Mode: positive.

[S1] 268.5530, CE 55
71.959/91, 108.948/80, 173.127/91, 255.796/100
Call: Reads as inorganic or metal-containing ion. Estimated probability 0.65. Retention 32.0 min.

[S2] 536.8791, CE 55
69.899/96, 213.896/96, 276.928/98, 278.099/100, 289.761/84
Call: Reads as inorganic or metal-containing ion. Estimated probability 0.65. Retention 29.3 min.

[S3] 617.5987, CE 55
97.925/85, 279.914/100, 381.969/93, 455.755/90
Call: Reads as inorganic or metal-containing ion. Estimated probability 0.65. Retention 30.2 min.

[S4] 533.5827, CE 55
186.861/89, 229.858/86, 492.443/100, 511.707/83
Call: Reads as inorganic or metal-containing ion. Estimated probability 0.65. Retention 31.6 min.

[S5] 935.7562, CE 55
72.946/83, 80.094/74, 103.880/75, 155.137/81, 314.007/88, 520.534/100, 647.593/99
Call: A weak lead: PE O-50:6, C55H100NO7P, [M+NH4]+. Much of the strong signal is not assigned to this ion. Retention 29.8 min.

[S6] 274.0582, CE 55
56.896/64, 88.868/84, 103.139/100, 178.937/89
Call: Reads as inorganic or metal-containing ion. Estimated probability 0.65. Retention 29.5 min.

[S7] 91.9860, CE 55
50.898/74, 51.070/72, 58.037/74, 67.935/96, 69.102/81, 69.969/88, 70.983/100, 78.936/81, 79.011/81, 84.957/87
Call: Reads as inorganic or metal-containing ion. Estimated probability 0.65. Retention 31.6 min.

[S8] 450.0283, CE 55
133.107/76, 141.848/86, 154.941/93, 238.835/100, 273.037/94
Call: Reads as inorganic or metal-containing ion. Estimated probability 0.65. Retention 31.1 min.

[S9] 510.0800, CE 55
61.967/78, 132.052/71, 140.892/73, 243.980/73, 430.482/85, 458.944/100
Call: Reads as inorganic or metal-containing ion. Estimated probability 0.65. Retention 31.4 min.

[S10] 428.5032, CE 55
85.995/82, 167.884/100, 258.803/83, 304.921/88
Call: Reads as inorganic or metal-containing ion. Estimated probability 0.65. Retention 30.8 min.

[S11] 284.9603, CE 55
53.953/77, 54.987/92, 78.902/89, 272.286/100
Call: Reads as inorganic or metal-containing ion. Estimated probability 0.65. Retention 29.5 min.

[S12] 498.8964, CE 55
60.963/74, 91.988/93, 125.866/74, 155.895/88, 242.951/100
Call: Reads as inorganic or metal-containing ion. Estimated probability 0.65. Retention 31.0 min.

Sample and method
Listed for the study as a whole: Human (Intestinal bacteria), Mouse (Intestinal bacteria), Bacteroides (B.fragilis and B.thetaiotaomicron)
MS platform: Thermo Q-Exactive HF
Study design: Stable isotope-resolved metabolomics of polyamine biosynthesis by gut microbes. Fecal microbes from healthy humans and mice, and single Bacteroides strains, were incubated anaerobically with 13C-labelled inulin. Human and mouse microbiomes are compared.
Sample: treatment: 13C-labelled inulin tracer; time: 24 h; material: culture medium supernatant; method: Fmoc-derivatization-LC-HRMS
Dataset: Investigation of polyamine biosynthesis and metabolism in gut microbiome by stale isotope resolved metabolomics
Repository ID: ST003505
